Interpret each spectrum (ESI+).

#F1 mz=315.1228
+++ (over 20%): 105.0322 [C7H5O+ benzoyl], 149.0589 [C9H9O2+] | ++ (5 to 20%): 106.0367, 150.0630 | + (up to 5%): 107.0853, 113.0966, 121.1029, 151.0623, 194.9899, 248.0311, 256.2578, 259.0917, 290.0529, 294.2121, 299.1982, 313.3101
What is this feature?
[M+H]+ of C18H18O5, probably Diethylene glycol dibenzoate, O=C(OCCOCCOC(=O)c1ccccc1)c1ccccc1. Estimated probability 0.87. Elutes at 4 s.
Possible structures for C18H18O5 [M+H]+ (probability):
Diethylene glycol dibenzoate, O=C(OCCOCCOC(=O)c1ccccc1)c1ccccc1: 0.87
something else: 0.13

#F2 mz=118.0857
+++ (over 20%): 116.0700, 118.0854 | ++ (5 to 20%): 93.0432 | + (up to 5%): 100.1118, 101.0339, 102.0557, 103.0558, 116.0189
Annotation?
The ion is C5H12NO2+. A better scan would help confirm this. Elutes at 16 s.

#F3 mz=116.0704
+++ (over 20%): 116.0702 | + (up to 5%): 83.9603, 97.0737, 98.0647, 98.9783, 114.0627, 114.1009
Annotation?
Ion formula probably C5H10NO2+. Elutes at 19 s.

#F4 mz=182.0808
+++ (over 20%): 119.0493 [C8H7O+], 123.0432 [C7H7O2+], 136.0748 [C8H10NO+ tyrosine immonium], 165.0541 [C9H9O3+], 182.0808 [C9H12NO3+ (precursor)] | ++ (5 to 20%): 91.0544 [C7H7+ benzyl/tropylium], 95.0491 [C6H7O+], 108.0428 [C6H6NO+], 124.0478, 125.0351, 137.0791, 145.0498, 147.0399, 154.0496 [C7H8NO3+], 163.0603, 164.0308, 166.0586, 180.0805
What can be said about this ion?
[M+H]+ of C9H11NO3, probably Tyrosine, NC(Cc1ccc(O)cc1)C(=O)O. Class: Carboxylic acids and derivatives. Estimated probability 0.89. Elutes at 19 s.
Possible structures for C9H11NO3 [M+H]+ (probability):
Tyrosine, NC(Cc1ccc(O)cc1)C(=O)O: 0.89
something else: 0.11

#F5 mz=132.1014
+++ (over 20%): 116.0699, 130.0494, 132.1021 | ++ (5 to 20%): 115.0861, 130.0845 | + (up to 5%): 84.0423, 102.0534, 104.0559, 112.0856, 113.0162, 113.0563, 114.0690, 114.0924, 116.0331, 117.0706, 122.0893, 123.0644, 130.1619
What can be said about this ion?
The ion is C6H14NO2+. A better scan would help confirm this. Elutes at 20 s.

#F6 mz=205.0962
+++ (over 20%): 118.0648 [C8H8N+], 146.0593 [C9H8NO+], 188.0697 [C11H10NO2+], 203.0516, 205.0962 [C11H13N2O2+ (precursor)] | ++ (5 to 20%): 115.0554 [C9H7+], 130.0485, 132.0800 [C9H10N+], 141.0549, 142.0592, 143.0712, 144.0798 [C10H10N+], 159.0893 [C10H11N2+], 170.0588 [C11H8NO+], 189.0729 | + (up to 5%): 117.0588, 172.0723, 203.1497
Which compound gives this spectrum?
C11H13N2O2+; most likely C11H12N2O2 as [M+H]+. No structure assigned. Estimated probability 0.82. Elutes at 20 s.
Possible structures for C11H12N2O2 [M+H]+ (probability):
Tryptophan, NC(Cc1c[nH]c2ccccc12)C(=O)O: 0.25
2-(1H-indol-3-ylmethylamino)acetic acid, O=C(O)CNCc1c[nH]c2ccccc12: 0.05
something else: 0.70

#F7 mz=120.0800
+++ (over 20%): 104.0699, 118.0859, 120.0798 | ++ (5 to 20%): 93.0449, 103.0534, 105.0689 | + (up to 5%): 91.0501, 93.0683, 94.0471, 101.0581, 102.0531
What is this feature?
Ion formula probably C8H10N+. A better scan would help confirm this. Some main peaks are unassigned, so the spectrum may be mixed. Elutes at 21 s.

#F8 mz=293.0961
+++ (over 20%): 160.0602 [C6H10NO4+], 293.0953 [C10H17N2O8+ (precursor)] | ++ (5 to 20%): 114.0546 [C5H8NO2+], 120.0805 [C8H10N+], 130.0496 [C5H8NO3+], 132.0642 [C5H10NO3+], 133.0034, 161.0631, 166.0862 [C9H12NO2+], 258.1338, 273.1068, 276.1416, 291.1125 | + (up to 5%): 150.0570, 188.0784, 206.0499, 233.1201, 274.1312
Annotation?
Tentatively EDTA, O=C(O)CN(CCN(CC(=O)O)CC(=O)O)CC(=O)O (C10H16N2O8, [M+H]+). Class: Carboxylic acids and derivatives. Estimated probability 0.61. Elutes at 22 s.
Possible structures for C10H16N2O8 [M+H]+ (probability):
EDTA, O=C(O)CN(CCN(CC(=O)O)CC(=O)O)CC(=O)O: 0.61
EDDS, O=C(O)CC(NCCNC(CC(=O)O)C(=O)O)C(=O)O: 0.04
something else: 0.35

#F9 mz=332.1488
+++ (over 20%): 149.0595 [C9H9O2+] | ++ (5 to 20%): 105.0341 [C7H5O+], 150.0627 | + (up to 5%): 106.0379, 127.0059, 132.1040, 139.0387, 151.0625, 167.0708, 200.1005, 205.0324, 224.0558, 245.0312, 285.2787, 296.0906, 297.2515, 315.1218 [C18H19O5+], 316.1207
Best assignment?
Tentatively Diethylene glycol dibenzoate, O=C(OCCOCCOC(=O)c1ccccc1)c1ccccc1 (C18H18O5, [M+NH4]+). Class: Benzene and substituted derivatives. Estimated probability 0.51. Elutes at 25 s.
Possible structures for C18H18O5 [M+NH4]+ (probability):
Diethylene glycol dibenzoate, O=C(OCCOCCOC(=O)c1ccccc1)c1ccccc1: 0.51
something else: 0.49

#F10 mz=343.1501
+++ (over 20%): 105.0325 [C7H5O+], 163.0746 [C10H11O2+] | ++ (5 to 20%): 106.0352, 164.0814, 183.0984 [C10H15O3+] | + (up to 5%): 166.0187, 181.0856, 182.0837, 184.0977, 185.1533, 193.0512, 212.0343, 222.1425, 225.0321, 235.0059, 293.1829, 327.0898, 341.0391
Which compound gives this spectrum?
[M+H]+ of C20H22O5; a weak lead is Di(propylene glycol) dibenzoate, CC(COCC(C)OC(=O)c1ccccc1)OC(=O)c1ccccc1 or something close to it. A better scan would help confirm this. Estimated probability 0.67. Elutes at 44 s.
Possible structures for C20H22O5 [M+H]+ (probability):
Di(propylene glycol) dibenzoate, CC(COCC(C)OC(=O)c1ccccc1)OC(=O)c1ccccc1: 0.47
2-(2-benzoyloxypropoxy)propyl benzoate, CC(COC(=O)c1ccccc1)OCC(C)OC(=O)c1ccccc1: 0.16
3-(3-benzoyloxypropoxy)propyl benzoate, O=C(OCCCOCCCOC(=O)c1ccccc1)c1ccccc1: 0.05
2-(1-benzoyloxypropan-2-yloxy)propyl benzoate, CC(COC(=O)c1ccccc1)OC(C)COC(=O)c1ccccc1: 0.05
something else: 0.27

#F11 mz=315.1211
+++ (over 20%): 105.0328 [C7H5O+ benzoyl], 149.0587 [C9H9O2+] | ++ (5 to 20%): 150.0628, 157.0831 | + (up to 5%): 106.0371, 125.9729, 129.0439, 132.9829, 147.0343, 149.1211, 155.0701, 156.0793, 158.0002, 174.9767, 183.0994 [C10H15O3+], 231.1151, 253.0819, 273.2617
What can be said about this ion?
[M+H]+ of C18H18O5, probably Diethylene glycol dibenzoate, O=C(OCCOCCOC(=O)c1ccccc1)c1ccccc1. A better scan would help confirm this. Estimated probability 0.78. Elutes at 48 s.
Possible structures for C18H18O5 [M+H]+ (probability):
Diethylene glycol dibenzoate, O=C(OCCOCCOC(=O)c1ccccc1)c1ccccc1: 0.78
something else: 0.22

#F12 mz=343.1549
+++ (over 20%): 105.0327 [C7H5O+], 163.0744 [C10H11O2+] | ++ (5 to 20%): 164.0777, 165.0790, 183.1004 [C10H15O3+] | + (up to 5%): 106.0358, 145.0664, 181.0793, 184.1016, 185.1181, 195.0425, 199.0444, 210.0790, 231.0243, 252.0423, 283.1262, 296.9702, 341.1125
What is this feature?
Tentatively Di(propylene glycol) dibenzoate, CC(COCC(C)OC(=O)c1ccccc1)OC(=O)c1ccccc1 (C20H22O5, [M+H]+). Class: Benzene and substituted derivatives. Estimated probability 0.56. Elutes at 49 s.
Possible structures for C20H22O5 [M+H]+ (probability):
Di(propylene glycol) dibenzoate, CC(COCC(C)OC(=O)c1ccccc1)OC(=O)c1ccccc1: 0.56
2-(2-benzoyloxypropoxy)propyl benzoate, CC(COC(=O)c1ccccc1)OCC(C)OC(=O)c1ccccc1: 0.20
3-(3-benzoyloxypropoxy)propyl benzoate, O=C(OCCCOCCCOC(=O)c1ccccc1)c1ccccc1: 0.06
2-(1-benzoyloxypropan-2-yloxy)propyl benzoate, CC(COC(=O)c1ccccc1)OC(C)COC(=O)c1ccccc1: 0.06
something else: 0.12

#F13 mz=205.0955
+++ (over 20%): 118.0638 [C8H8N+], 188.0696 [C11H10NO2+] | ++ (5 to 20%): 115.0537 [C9H7+], 117.0568, 130.0674, 132.0754, 143.0715, 144.0789 [C10H10N+], 145.0778, 146.0571, 147.0608, 159.0921 [C10H11N2+ tryptophan immonium], 167.0450, 169.0812, 170.0584 [C11H8NO+], 189.0716, 192.0968 | + (up to 5%): 129.0552
Best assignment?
[M+H]+ of C11H12N2O2, probably Tryptophan, NC(Cc1c[nH]c2ccccc12)C(=O)O. Class: Indoles and derivatives. Estimated probability 0.88. Elutes at 53 s.
Possible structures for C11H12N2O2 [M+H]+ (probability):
Tryptophan, NC(Cc1c[nH]c2ccccc12)C(=O)O: 0.88
something else: 0.12

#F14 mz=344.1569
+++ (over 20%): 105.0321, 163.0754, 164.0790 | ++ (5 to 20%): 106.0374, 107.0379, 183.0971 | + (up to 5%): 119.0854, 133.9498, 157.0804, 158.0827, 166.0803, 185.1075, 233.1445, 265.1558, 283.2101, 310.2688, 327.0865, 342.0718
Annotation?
Tentatively Di(propylene glycol) dibenzoate, CC(COCC(C)OC(=O)c1ccccc1)OC(=O)c1ccccc1 (C20H22O5, [M+H]+). What was isolated is the M+1 isotope of that ion. Estimated probability 0.52. Elutes at 57 s.

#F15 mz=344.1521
+++ (over 20%): 105.0333 [C7H5O+], 163.0751 [C10H11O2+] | ++ (5 to 20%): 106.0354, 164.0790, 165.0816, 183.0963, 185.0966 [C13H13O+], 202.0457, 207.1416, 256.0830, 258.0271 | + (up to 5%): 181.0857 [C10H13O3+], 182.0823 [C9H12NO3+], 186.1666, 192.9961, 251.0019, 283.0963 [C17H15O4+], 319.0712
Which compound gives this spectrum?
Ion formula probably C19H22NO5+. A better scan would help confirm this. Estimated probability 0.77. Elutes at 62 s.

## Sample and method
Source: Homo sapiens
Instrument: maXis
Material: skin swab
Project: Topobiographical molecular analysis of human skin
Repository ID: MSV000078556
